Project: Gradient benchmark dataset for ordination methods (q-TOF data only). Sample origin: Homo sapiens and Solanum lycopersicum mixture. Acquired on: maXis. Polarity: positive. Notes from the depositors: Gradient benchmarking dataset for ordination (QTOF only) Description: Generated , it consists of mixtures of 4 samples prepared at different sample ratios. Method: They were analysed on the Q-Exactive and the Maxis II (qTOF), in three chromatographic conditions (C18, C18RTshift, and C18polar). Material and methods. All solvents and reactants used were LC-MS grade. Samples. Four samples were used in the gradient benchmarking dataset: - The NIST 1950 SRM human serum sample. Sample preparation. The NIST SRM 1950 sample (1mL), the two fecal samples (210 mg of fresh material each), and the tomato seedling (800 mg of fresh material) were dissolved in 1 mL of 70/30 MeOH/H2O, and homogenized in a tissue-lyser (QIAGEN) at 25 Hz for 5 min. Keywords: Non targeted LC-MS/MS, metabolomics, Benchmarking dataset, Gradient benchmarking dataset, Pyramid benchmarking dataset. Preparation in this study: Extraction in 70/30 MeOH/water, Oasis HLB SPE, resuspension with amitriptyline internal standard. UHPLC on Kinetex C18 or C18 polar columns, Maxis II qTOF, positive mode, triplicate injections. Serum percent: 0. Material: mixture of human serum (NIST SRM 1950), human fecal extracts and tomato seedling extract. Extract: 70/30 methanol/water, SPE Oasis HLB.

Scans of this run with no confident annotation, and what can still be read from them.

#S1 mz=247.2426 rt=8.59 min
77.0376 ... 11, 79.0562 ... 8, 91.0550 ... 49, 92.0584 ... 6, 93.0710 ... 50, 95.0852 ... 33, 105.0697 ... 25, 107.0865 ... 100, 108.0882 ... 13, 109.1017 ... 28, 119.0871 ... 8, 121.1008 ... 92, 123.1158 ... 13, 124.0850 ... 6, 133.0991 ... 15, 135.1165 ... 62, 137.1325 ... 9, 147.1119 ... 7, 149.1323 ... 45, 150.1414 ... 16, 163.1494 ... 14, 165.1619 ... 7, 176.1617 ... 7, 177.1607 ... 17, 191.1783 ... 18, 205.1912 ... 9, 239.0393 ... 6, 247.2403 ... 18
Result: Best ion formula, uncertain: C18H31+. Possibly formed in the source.
Annotated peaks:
- 247.2403 C18H31+ (precursor)
- 149.1323 C11H17+
- 137.1325 C10H17+
- 135.1165 C10H15+
- 121.1008 C9H13+
- 109.1017 C8H13+
- 107.0865 C8H11+
- 105.0697 C8H9+
- 95.0852 C7H11+
- 93.0710 C7H9+
- 91.0550 C7H7+

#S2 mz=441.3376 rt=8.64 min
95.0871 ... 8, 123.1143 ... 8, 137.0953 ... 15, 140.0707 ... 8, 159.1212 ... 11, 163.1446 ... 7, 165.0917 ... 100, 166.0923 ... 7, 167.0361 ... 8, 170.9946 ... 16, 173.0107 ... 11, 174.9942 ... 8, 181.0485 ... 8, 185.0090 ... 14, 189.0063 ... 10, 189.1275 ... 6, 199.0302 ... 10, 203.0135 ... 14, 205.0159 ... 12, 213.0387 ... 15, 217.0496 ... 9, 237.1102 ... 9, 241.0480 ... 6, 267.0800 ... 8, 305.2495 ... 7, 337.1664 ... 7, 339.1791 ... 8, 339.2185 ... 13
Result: C29H45O3+; most likely C29H44O3 as [M+H]+. No structure assigned.

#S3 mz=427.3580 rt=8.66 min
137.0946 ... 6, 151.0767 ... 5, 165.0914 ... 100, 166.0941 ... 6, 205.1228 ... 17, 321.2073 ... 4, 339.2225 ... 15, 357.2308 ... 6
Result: C29H47O2+; most likely C29H46O2 as [M+H]+. No structure assigned. A better scan would help confirm this.
Annotated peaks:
- 205.1228 C13H17O2+
- 165.0914 C10H13O2+

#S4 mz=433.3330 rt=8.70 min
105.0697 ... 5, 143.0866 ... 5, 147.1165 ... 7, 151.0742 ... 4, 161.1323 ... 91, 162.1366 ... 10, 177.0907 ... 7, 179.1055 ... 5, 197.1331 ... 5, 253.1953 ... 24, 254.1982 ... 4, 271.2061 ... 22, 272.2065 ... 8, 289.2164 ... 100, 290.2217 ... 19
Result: [M+H]+ of C27H44O4; probably Chlorogenin, CC1CCC2(OC1)OC1CC3C4CC(O)C5CC(O)CCC5(C)C4CCC3(C)C1C2C or a near isomer. Likely class: Prenol lipids.
Annotated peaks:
- 289.2164 C19H29O2+
- 271.2061 C19H27O+
- 197.1331 C15H17+
- 177.0907 C11H13O2+
- 161.1323 C12H17+
- 147.1165 C11H15+
- 143.0866 C11H11+
- 105.0697 C8H9+
Structure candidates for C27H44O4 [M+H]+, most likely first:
- 0.30 Gitogenin, CC1CCC2(OC1)OC1CC3C4CCC5CC(O)C(O)CC5(C)C4CCC3(C)C1C2C
- 0.09 5beta-spirostan-1beta,3alpha-diol, CC1CCC2(OC1)OC1CC3C4CCC5CC(O)CC(O)C5(C)C4CCC3(C)C1C2C
- 0.08 Digalogenin, CC1CCC2(OC1)OC1C(O)C3C4CCC5CC(O)CCC5(C)C4CCC3(C)C1C2C
- 0.07 CC1CCC2(OC1)OC1CC3C4CCC5C(O)C(O)CCC5(C)C4CCC3(C)C1C2C
- 0.06 Chlorogenin, CC1CCC2(OC1)OC1CC3C4CC(O)C5CC(O)CCC5(C)C4CCC3(C)C1C2C
- 0.40 not listed

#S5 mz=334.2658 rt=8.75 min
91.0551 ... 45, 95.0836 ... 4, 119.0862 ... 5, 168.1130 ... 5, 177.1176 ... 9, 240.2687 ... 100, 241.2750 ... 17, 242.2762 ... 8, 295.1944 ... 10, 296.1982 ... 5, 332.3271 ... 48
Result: By mass alone: 119.0862 C9H11+, 91.0551 C7H7+. Possible markers: 91.0551 (benzyl or tropylium).

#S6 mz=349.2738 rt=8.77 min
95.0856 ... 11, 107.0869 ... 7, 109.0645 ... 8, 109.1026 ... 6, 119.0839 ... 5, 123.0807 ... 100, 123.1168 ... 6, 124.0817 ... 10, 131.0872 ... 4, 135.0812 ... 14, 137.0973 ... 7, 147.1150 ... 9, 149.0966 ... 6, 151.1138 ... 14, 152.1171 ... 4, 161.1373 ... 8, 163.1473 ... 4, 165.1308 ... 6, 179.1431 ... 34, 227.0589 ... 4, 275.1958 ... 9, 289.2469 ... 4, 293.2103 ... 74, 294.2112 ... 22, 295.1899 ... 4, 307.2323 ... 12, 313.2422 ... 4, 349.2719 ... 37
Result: C22H37O3+; most likely C22H36O3 as [M+H]+. No structure assigned.
Annotated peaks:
- 349.2719 C22H37O3+ (precursor)
- 293.2103 C18H29O3+
- 179.1431 C12H19O+
- 163.1473 C12H19+
- 149.0966 C10H13O+
- 135.0812 C9H11O+
- 123.1168 C9H15+
- 123.0807 C8H11O+
- 109.0645 C7H9O+
- 95.0856 C7H11+
Structure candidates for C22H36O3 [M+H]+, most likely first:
- 0.41 CCCC=Cc1oc(CCCCCCCCCCC(=O)O)c(C)c1C
- 0.59 not listed

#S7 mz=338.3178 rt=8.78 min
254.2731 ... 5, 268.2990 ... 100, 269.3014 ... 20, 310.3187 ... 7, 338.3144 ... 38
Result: Ranked ion formulas (unconfirmed): C20H40N3O+, score 0.17.

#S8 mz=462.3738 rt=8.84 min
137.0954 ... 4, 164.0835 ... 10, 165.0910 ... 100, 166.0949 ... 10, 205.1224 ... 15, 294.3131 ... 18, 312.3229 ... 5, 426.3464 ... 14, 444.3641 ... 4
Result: Ranked ion formulas (unconfirmed): C25H53NO4P+, score 0.48.

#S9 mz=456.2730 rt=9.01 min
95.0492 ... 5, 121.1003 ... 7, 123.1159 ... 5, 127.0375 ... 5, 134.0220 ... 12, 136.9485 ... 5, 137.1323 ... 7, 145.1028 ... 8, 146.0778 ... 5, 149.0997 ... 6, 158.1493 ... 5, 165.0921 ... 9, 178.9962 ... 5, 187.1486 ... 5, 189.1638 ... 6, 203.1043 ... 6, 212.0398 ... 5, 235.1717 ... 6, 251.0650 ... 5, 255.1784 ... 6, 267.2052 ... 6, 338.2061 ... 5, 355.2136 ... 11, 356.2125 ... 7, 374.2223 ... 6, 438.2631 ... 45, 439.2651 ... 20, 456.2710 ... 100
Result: Best ion formula, uncertain: C25H39NNaO5+. A better scan would help confirm this.
Annotated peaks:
- 456.2710 C25H39NNaO5+ (precursor)
- 438.2631 C25H37NNaO4+
- 203.1043 C11H16NaO2+
- 189.1638 C14H21+
- 187.1486 C14H19+
- 178.9962 C6H4NaO5+
- 165.0921 C10H13O2+
- 137.1323 C10H17+
- 134.0220 C5H5NNaO2+
- 127.0375 C4H8NaO3+
- 95.0492 C6H7O+

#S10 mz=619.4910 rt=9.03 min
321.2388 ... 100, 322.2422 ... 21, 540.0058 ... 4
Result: Best ion formula, uncertain: C36H68NaO6+.
Annotated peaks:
- 321.2388 C18H34NaO3+

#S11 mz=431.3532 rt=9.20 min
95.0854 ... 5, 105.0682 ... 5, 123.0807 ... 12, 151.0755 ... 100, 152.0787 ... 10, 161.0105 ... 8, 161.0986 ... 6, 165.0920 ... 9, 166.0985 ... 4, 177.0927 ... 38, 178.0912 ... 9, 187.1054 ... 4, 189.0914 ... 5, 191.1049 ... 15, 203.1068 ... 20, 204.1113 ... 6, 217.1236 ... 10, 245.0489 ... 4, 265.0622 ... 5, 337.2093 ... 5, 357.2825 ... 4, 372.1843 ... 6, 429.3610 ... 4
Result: Best ion formula, uncertain: C28H47O3+. A better scan would help confirm this.
Annotated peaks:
- 217.1236 C14H17O2+
- 203.1068 C13H15O2+
- 189.0914 C12H13O2+
- 165.0920 C10H13O2+
- 151.0755 C9H11O2+
- 123.0807 C8H11O+
- 95.0854 C7H11+

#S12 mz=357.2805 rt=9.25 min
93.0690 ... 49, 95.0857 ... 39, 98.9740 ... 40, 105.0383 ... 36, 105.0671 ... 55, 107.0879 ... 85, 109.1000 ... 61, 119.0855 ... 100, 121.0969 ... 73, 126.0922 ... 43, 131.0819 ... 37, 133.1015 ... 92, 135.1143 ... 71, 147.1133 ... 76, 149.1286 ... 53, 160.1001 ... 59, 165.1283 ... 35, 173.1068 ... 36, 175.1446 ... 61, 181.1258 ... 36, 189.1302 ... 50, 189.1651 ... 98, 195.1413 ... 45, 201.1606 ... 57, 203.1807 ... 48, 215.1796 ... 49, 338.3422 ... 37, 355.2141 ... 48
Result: [M+H-2H2O]+ of C24H40O4; a weak lead is ChenoDeoxyCholic acid, CC(CCC(=O)O)C1CCC2C3C(O)CC4CC(O)CCC4(C)C3CCC12C or something close to it.

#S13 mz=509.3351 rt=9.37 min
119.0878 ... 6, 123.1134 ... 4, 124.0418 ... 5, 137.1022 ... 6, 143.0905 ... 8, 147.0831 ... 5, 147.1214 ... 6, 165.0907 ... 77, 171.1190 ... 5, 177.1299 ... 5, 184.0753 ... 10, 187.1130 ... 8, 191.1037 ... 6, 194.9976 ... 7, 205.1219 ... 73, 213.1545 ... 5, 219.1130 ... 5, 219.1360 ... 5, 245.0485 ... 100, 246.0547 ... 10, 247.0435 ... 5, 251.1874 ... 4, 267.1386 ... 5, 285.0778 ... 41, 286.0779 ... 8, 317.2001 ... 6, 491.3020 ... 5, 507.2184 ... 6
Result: Ranked ion formulas (unconfirmed): C24H50N2O7P+, score 0.15.

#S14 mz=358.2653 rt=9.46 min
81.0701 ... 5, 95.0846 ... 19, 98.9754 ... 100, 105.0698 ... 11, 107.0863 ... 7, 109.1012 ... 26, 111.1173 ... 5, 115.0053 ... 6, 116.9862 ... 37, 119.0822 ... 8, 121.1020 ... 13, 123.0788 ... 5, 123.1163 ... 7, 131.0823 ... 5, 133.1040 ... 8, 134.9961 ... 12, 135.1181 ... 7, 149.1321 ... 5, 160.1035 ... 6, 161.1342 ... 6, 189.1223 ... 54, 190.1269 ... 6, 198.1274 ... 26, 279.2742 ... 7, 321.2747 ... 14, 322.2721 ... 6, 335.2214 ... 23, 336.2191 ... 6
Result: By mass alone: 149.1321 C11H17+, 123.1163 C9H15+, 121.1020 C9H13+, 111.1173 C8H15+, 109.1012 C8H13+, 107.0863 C8H11+, 105.0698 C8H9+, 81.0701 C6H9+.

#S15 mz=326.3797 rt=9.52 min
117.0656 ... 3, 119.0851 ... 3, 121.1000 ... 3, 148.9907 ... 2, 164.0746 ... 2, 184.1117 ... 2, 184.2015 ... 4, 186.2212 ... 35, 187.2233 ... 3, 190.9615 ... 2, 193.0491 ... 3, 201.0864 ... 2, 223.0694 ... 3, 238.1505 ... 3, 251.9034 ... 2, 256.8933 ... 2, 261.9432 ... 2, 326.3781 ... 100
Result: Best ion formula, uncertain: C22H48N+. Likely class: Organonitrogen compounds.
Annotated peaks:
- 326.3781 C22H48N+ (precursor)
- 186.2212 C12H28N+
Structure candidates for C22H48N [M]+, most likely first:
- 0.30 Didecyl-dimethylammonium, CCCCCCCCCC[N+](C)(C)CCCCCCCCCC
- 0.70 not listed

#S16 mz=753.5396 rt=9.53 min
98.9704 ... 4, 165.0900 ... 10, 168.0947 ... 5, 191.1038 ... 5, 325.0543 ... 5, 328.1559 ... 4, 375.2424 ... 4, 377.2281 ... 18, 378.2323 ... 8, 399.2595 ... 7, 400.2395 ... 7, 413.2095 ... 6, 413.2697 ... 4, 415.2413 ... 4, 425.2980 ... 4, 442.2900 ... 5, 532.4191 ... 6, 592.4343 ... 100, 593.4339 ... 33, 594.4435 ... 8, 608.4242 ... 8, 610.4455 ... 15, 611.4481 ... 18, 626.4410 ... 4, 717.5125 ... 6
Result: A weak lead: PS 32:0, C38H74NO10P, [M+NH4]+.
Annotated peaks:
- 626.4410 C31H65NO9P+
- 610.4455 C31H65NO8P+
- 593.4339 C35H62O5P+
- 592.4343 C31H63NO7P+
- 532.4191 C29H58NO7+
- 413.2697 C26H37O4+
- 328.1559 C19H22NO4+
- 191.1038 C7H15N2O4+

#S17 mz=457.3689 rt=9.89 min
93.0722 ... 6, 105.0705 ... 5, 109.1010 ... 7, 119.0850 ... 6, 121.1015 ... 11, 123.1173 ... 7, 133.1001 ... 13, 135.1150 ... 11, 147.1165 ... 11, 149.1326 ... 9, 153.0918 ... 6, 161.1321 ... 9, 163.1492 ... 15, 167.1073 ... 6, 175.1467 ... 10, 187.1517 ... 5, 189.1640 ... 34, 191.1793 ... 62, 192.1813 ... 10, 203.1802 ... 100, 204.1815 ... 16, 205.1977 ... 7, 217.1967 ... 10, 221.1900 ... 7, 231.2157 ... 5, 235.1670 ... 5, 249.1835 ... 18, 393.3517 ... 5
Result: [M+H]+ of C30H48O3; a weak lead is Oleanolic acid, CC1(C)CCC2(C(=O)O)CCC3(C)C(=CCC4C5(C)CCC(O)C(C)(C)C5CCC43C)C2C1 or something close to it. Likely class: Prenol lipids.
Annotated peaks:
- 393.3517 C29H45+
- 221.1900 C15H25O+
- 203.1802 C15H23+
- 191.1793 C14H23+
- 189.1640 C14H21+
- 167.1073 C10H15O2+
- 163.1492 C12H19+
- 161.1321 C12H17+
- 153.0918 C9H13O2+
- 149.1326 C11H17+
- 147.1165 C11H15+
- 123.1173 C9H15+
- 121.1015 C9H13+
- 119.0850 C9H11+
- 109.1010 C8H13+
- 105.0705 C8H9+
Structure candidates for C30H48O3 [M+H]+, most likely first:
- 0.11 Oleanolic acid, CC1(C)CCC2(C(=O)O)CCC3(C)C(=CCC4C5(C)CCC(O)C(C)(C)C5CCC43C)C2C1
- 0.11 Ursolic acid, CC1CCC2(C(=O)O)CCC3(C)C(=CCC4C5(C)CCC(O)C(C)(C)C5CCC43C)C2C1C
- 0.07 Katonic acid, CC1(C(=O)O)CCC2(C)CCC3(C)C(=CCC4C5(C)CCC(O)C(C)(C)C5CCC43C)C2C1
- 0.05 Ursolic acid (Malol), CC1CC(C(=O)O)C2CCC3(C)C(=CCC4C5(C)CCC(O)C(C)(C)C5CCC43C)C2C1C
- 0.05 Oleanolic Acid (Caryophyllin), CC1(C)CC(C(=O)O)C2CCC3(C)C(=CCC4C5(C)CCC(O)C(C)(C)C5CCC43C)C2C1
- 0.61 not listed

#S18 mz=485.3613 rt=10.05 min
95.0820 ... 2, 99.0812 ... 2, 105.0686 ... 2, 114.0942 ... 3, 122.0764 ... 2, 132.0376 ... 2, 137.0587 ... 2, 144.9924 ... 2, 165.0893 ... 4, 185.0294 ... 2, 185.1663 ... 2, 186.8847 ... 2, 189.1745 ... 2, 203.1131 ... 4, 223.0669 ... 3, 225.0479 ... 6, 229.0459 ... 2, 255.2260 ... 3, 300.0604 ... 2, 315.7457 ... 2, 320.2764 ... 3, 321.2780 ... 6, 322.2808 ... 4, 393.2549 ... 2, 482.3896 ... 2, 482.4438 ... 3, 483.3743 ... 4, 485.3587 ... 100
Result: Best ion formula, uncertain: C29H50NaO4+. This ion alone may not settle the call.

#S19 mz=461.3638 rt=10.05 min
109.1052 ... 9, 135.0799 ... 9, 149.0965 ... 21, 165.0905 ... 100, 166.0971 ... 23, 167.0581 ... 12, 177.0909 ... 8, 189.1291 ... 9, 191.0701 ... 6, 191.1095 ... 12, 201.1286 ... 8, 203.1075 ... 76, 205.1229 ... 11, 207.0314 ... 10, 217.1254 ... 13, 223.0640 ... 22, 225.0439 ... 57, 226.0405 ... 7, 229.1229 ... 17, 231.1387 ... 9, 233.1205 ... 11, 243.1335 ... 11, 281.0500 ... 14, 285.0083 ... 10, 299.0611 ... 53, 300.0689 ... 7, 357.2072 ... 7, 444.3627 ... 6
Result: By mass alone: 166.0971 C8H12N3O+, 149.0965 C10H13O+.
